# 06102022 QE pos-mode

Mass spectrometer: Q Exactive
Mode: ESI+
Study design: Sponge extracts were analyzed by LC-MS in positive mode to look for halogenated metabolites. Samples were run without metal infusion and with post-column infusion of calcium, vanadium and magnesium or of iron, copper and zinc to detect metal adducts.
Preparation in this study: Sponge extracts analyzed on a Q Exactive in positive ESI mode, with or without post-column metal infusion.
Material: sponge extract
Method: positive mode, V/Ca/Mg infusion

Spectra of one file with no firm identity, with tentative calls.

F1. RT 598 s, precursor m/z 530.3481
Tall, 33-100%:
133.1015 [C10H13+]
Medium, 8-33%:
149.0963 [C10H13O+]; 153.0911 [C9H13O2+]; 171.1017 [C9H15O3+]; 189.1124 [C9H17O4+]
Short, 0-8%:
85.0649 [C5H9O+]; 91.0543 [C7H7+]; 109.0650; 111.0806 [C7H11O+]; 125.0964; 127.0756 [C7H11O2+]; 147.0807; 337.2010; 485.2904
ID: Ion C31H48NO6+, likely [M+NH4]+ of C31H44O6; structure open. Confidence 0.90.

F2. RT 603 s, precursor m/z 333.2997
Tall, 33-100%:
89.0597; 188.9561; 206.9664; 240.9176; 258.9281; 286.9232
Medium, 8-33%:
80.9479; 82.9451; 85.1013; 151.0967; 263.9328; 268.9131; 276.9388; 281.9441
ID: Tentatively 2-[2-(2-tridecoxyethoxy)ethoxy]ethanol, CCCCCCCCCCCCCOCCOCCOCCO or a related isomer (C19H40O4, [M+H]+). Some main peaks are unassigned, so the spectrum may be mixed.

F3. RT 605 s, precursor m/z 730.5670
Tall, 33-100%:
85.1013 [C6H13+]; 89.0598 [C4H9O2+]; 117.0913 [C6H13O2+]; 133.0862 [C6H13O3+]
Medium, 8-33%:
87.0441 [C4H7O2+]; 177.1120 [C8H17O4+]
Short, 0-8%:
83.0856 [C6H11+]; 97.1011 [C7H13+]; 99.1168 [C7H15+]; 111.1169 [C8H15+]; 113.1327 [C8H17+]; 127.1481 [C9H19+]; 161.1165 [C8H17O3+]; 221.1377
ID: Tentatively CCCCCCCCCCCCCCCOCCOCCOCCOCCOCCOCCOCCOCCOCCOCCOCCO or a related isomer (C37H76O12, [M+NH4]+). Class: Organooxygen compounds. Confidence 0.52.
Structure candidates for C37H76O12 [M+NH4]+, most likely first: CCCCCCCCCCCCCCCOCCOCCOCCOCCOCCOCCOCCOCCOCCOCCOCCO (41%); other (59%)

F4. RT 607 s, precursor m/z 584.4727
Tall, 33-100%:
85.1013 [C6H13+]; 89.0598 [C4H9O2+]
Medium, 8-33%:
87.0440 [C4H7O2+]; 97.1012 [C7H13+]; 117.0913 [C6H13O2+]; 133.0862 [C6H13O3+]; 177.1122 [C8H17O4+]; 257.2473 [C16H33O2+]
Short, 0-8%:
80.9480; 99.1170 [C7H15+]; 111.1170 [C8H15+]; 131.1073 [C7H15O2+]; 161.1172 [C8H17O3+]; 301.2731 [C18H37O3+]
ID: Tentatively CCCCCCCCOCCOCCOCCOCCOCCOCCOCCOCCOCCCCCC or a related isomer (C30H62O9, [M+NH4]+). Class: Organooxygen compounds. Confidence 0.52.

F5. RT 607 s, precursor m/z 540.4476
Tall, 33-100%:
85.1013 [C6H13+]; 89.0598
Medium, 8-33%:
87.0442 [C4H7O2+]; 97.1013 [C7H13+]; 111.1170 [C8H15+]; 117.0912 [C6H13O2+]; 133.0862; 177.1123; 257.2472 [C16H33O2+]; 301.2740
Short, 0-8%:
83.0858 [C6H11+]; 99.1169 [C7H15+]; 131.1068 [C7H15O2+]; 213.2220 [C14H29O+]
ID: Tentatively CCCCCCCCCCCCCCOCCOCCOCCOCCOCCOCCOCCO or a related isomer (C28H58O8, [M+NH4]+). Class: Organooxygen compounds. Confidence 0.52.
Structure candidates for C28H58O8 [M+NH4]+, most likely first: CCCCCCCCCCCCCCOCCOCCOCCOCCOCCOCCOCCO (16%); CCCCCCCCCCCCOCC(C)OCC(C)OCCOCCOCCOCCOCCO (6%); other (78%)

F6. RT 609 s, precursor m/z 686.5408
Tall, 33-100%:
85.1013 [C6H13+]; 89.0598 [C4H9O2+]; 133.0862 [C6H13O3+]
Medium, 8-33%:
87.0442 [C4H7O2+]; 111.1170 [C8H15+]; 117.0911 [C6H13O2+]; 177.1125 [C8H17O4+]; 184.0737 [C9H12O4+•]
Short, 0-8%:
83.0856 [C6H11+]; 97.1012 [C7H13+]; 99.1169 [C7H15+]; 161.1174 [C8H17O3+]; 183.2107 [C13H27+]; 315.2896 [C19H39O3+]
ID: Tentatively CCCCCCCCCCCCCCCOCCOCCOCCOCCOCCOCCOCCOCCOCCOCCO or a related isomer (C35H72O11, [M+NH4]+). Class: Organooxygen compounds. Confidence 0.52.

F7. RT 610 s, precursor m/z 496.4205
Tall, 33-100%:
89.0598
Medium, 8-33%:
85.1013 [C6H13+]; 131.1070 [C7H15O2+]; 133.0862; 177.1124; 257.2476 [C16H33O2+]
Short, 0-8%:
87.0442 [C4H7O2+]; 97.1013 [C7H13+]; 99.1169; 111.1168 [C8H15+]; 117.0913 [C6H13O2+]; 283.1745 [C12H27O7+]; 301.2734; 479.3929
ID: Tentatively 3,6,9,12,15,18-Hexaoxadotriacontan-1-ol, CCCCCCCCCCCCCCOCCOCCOCCOCCOCCOCCO or a related isomer (C26H54O7, [M+NH4]+). Class: Organooxygen compounds. Confidence 0.53.
Structure candidates for C26H54O7 [M+NH4]+, most likely first: 3,6,9,12,15,18-Hexaoxadotriacontan-1-ol, CCCCCCCCCCCCCCOCCOCCOCCOCCOCCOCCO (29%); CCCCCCCCCCCCOCCOCCOCCOCCOCC(C)OCC(C)O (in silico) (4%); other (67%)

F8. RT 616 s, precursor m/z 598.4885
Tall, 33-100%:
85.1013 [C6H13+]; 89.0598
Medium, 8-33%:
87.0442 [C4H7O2+]; 97.1012 [C7H13+]; 99.1169 [C7H15+]; 111.1171 [C8H15+]; 117.0912 [C6H13O2+]; 131.1071 [C7H15O2+]; 133.0862; 177.1124; 213.2216 [C14H29O+]; 257.2475 [C16H33O2+]; 301.2739 [C18H37O3+]
Short, 0-8%:
221.1386
ID: Ion C31H68NO9+, likely [M+NH4]+ of C31H64O9; structure open. Class: Organooxygen compounds. Confidence 1.00.
Structure candidates for C31H64O9 [M+NH4]+, most likely first: CCCCCCCCCCCCOCCOCCOCCOCCOCCOCCOCCOCCOC(C)C (9%); CCCCCCCCCCCCOCC(C)OCC(C)OCC(C)OCCOCCOCCOCCOCCO (4%); other (87%)

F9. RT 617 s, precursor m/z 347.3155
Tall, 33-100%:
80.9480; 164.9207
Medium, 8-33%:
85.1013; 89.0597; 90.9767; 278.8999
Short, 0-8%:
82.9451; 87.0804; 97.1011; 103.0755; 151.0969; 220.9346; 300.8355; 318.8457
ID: Ion C20H43O4+, likely [M+H]+ of C20H42O4; structure open. Some main peaks are unassigned, so the spectrum may be mixed.

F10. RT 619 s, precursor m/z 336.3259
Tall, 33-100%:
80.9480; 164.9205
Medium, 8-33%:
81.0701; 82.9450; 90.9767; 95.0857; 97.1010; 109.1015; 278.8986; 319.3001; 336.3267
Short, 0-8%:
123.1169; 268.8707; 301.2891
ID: Ion formula C22H42NO+; adduct and structure open. This scan alone may not settle the call. Some main peaks are unassigned, so the spectrum may be mixed.

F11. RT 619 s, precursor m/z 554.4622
Tall, 33-100%:
85.1013 [C6H13+]; 89.0598
Medium, 8-33%:
91.0574; 117.0911 [C6H13O2+]; 131.1069 [C7H15O2+]; 133.0863; 177.1124; 223.0636; 225.0430; 257.2474 [C16H33O2+]; 285.0096; 299.0616; 355.0698
Short, 0-8%:
87.0441 [C4H7O2+]
ID: Tentatively CCCCCCCCCCCCOCCOCCOCCOCCOCCOCCOCCOC(C)C or a related isomer (C29H60O8, [M+NH4]+). Class: Organooxygen compounds. Confidence 0.51.
Structure candidates for C29H60O8 [M+NH4]+, most likely first: CCCCCCCCCCCCOCCOCCOCCOCCOCCOCCOCCOC(C)C (18%); CCCCCCCCCCCCOCC(C)OCC(C)OCC(C)OCCOCCOCCOCCO (4%); CCCCCCCCCCCCOCCOCCOCCOCCOCCCCCOCCOCCO (4%); other (74%)

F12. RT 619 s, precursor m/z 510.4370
Tall, 33-100%:
85.1013 [C6H13+]; 89.0598
Medium, 8-33%:
80.9480; 83.0857 [C6H11+]; 87.0441 [C4H7O2+]; 97.1012 [C7H13+]; 99.1170 [C7H15+]; 111.1169 [C8H15+]; 117.0911 [C6H13O2+]; 133.0863; 175.1330 [C9H19O3+]; 177.1125; 213.2215 [C14H29O+]; 301.2739
ID: Tentatively CCCCCCCCCCCCCCCOCCOCCOCCOCCOCCOCCO or a related isomer (C27H56O7, [M+NH4]+). Class: Organooxygen compounds. Confidence 0.52.

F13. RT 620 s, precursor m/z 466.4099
Tall, 33-100%:
85.1013 [C6H13+]; 89.0598; 133.0862
Medium, 8-33%:
80.9480; 87.0442 [C4H7O2+]; 90.9767; 99.1169 [C7H15+]; 113.1325 [C8H17+]; 131.1071 [C7H15O2+]; 164.9206; 183.2108 [C13H27+]; 191.1281 [C9H19O4+]; 315.2893; 449.3845 [C25H53O6+ loss of NH3]
ID: Ion C25H56NO6+, likely [M+NH4]+ of C25H52O6; structure open. Confidence 0.96.
Structure candidates for C25H52O6 [M+NH4]+, most likely first: CCCCCCCCCCCCCOCC(C)OCC(C)OCCOCCOCCO (10%); other (90%)

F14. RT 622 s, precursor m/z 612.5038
Tall, 33-100%:
85.1013 [C6H13+]; 89.0598
Medium, 8-33%:
87.0441 [C4H7O2+]; 90.9766; 99.1170 [C7H15+]; 117.0912 [C6H13O2+]; 131.1068 [C7H15O2+]; 133.0862; 177.1120; 257.2473 [C16H33O2+]; 315.2902 [C19H39O3+]
Short, 0-8%:
183.2110 [C13H27+]; 221.1389; 226.9511
ID: Ion C32H70NO9+, likely [M+NH4]+ of C32H66O9; structure open. Class: Organooxygen compounds. Confidence 0.97.
Structure candidates for C32H66O9 [M+NH4]+, most likely first: CCCCCCCCCCCCCOCCOCCOCCOCCOCCOCCOCCOCCOC(C)C (20%); CCCCCCCCCCCCCOCC(C)OCC(C)OCC(C)OCCOCCOCCOCCOCCO (18%); other (62%)

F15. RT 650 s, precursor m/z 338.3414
Tall, 33-100%:
81.0701 [C6H9+]; 83.0857 [C6H11+]; 95.0855 [C7H11+]; 97.1013 [C7H13+]; 135.1171 [C10H15+]; 164.9206; 303.3048 [C22H39+ loss of H2O + NH3]; 321.3153 [C22H41O+ loss of NH3]; 338.3418 [C22H44NO+ (precursor)]
Medium, 8-33%:
109.1014 [C8H13+]; 111.1170 [C8H15+]; 114.0915 [C6H12NO+]; 121.1014 [C9H13+]; 149.1326 [C11H17+]
ID: Ion C22H44NO+, likely [M+H]+ of C22H43NO; structure open. Class: Fatty Acyls. Confidence 0.95.

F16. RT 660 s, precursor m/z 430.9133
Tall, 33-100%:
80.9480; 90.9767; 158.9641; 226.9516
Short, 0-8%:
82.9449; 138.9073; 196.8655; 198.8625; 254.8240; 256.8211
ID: Reads as inorganic or metal-containing ion. Confidence 0.80.

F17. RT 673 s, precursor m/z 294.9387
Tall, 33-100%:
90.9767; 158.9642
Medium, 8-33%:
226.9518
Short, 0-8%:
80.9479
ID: Reads as inorganic or metal-containing ion. Confidence 0.80.

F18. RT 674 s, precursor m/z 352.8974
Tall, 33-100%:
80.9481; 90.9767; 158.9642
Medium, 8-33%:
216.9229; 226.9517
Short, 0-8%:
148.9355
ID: Reads as inorganic or metal-containing ion. Confidence 0.80.

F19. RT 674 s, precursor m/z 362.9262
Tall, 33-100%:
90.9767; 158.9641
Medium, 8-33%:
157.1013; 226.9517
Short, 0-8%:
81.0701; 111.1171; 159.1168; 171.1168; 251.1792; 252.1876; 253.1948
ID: Reads as inorganic or metal-containing ion. Confidence 0.80.

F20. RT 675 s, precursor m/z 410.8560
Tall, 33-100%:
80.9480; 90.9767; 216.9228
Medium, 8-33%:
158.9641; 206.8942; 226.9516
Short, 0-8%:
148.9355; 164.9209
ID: Reads as inorganic or metal-containing ion. Confidence 0.80.

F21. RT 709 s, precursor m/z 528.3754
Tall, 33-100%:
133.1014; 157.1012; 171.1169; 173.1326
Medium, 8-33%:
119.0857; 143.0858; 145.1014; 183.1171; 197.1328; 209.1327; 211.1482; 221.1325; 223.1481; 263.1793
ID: Fragments with one fitting formula: 173.1326 C13H17+, 171.1169 C13H15+, 157.1012 C12H13+, 145.1014 C11H13+, 143.0858 C11H11+, 133.1014 C10H13+, 119.0857 C9H11+. Ranked ion formulas (unconfirmed): C25H54NO10+ 0.10. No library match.

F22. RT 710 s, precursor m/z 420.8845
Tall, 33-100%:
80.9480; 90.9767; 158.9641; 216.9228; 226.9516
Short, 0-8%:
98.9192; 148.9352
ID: Reads as inorganic or metal-containing ion. Confidence 0.80.

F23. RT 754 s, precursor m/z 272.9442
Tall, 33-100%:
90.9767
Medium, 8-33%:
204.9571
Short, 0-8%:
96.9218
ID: Reads as inorganic or metal-containing ion. This scan alone may not settle the call. Confidence 0.78.

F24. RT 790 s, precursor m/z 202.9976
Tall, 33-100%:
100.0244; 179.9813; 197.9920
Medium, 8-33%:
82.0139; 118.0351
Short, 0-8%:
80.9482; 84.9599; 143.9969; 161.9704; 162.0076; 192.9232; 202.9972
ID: Reads as magnesium adduct ion (MgC4H7N2O4S+). Confidence 0.50.

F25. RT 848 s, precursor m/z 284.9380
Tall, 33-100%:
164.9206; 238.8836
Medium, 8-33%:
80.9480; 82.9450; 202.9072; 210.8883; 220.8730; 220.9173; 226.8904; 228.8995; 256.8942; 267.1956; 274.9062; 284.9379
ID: Reads as inorganic or metal-containing ion. Confidence 0.80.

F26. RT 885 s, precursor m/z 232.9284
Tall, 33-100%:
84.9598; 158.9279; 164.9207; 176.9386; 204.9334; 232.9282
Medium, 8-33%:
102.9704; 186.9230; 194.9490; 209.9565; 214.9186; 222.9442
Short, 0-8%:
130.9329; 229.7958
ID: Reads as inorganic or metal-containing ion. Confidence 0.80.

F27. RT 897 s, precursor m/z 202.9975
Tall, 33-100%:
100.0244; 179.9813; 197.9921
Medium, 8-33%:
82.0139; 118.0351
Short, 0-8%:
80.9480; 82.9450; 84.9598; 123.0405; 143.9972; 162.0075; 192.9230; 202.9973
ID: Reads as magnesium adduct ion (MgC4H7N2O4S+). Confidence 0.50.

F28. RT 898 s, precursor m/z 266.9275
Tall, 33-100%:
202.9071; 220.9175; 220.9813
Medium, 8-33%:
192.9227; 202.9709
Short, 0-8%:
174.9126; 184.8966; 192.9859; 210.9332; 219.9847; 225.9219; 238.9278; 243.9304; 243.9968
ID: Reads as inorganic or metal-containing ion. Confidence 0.80.

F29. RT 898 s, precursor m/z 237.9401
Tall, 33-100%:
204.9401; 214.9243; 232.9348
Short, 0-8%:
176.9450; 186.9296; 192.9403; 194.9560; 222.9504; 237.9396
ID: Reads as inorganic or metal-containing ion. Confidence 0.80.
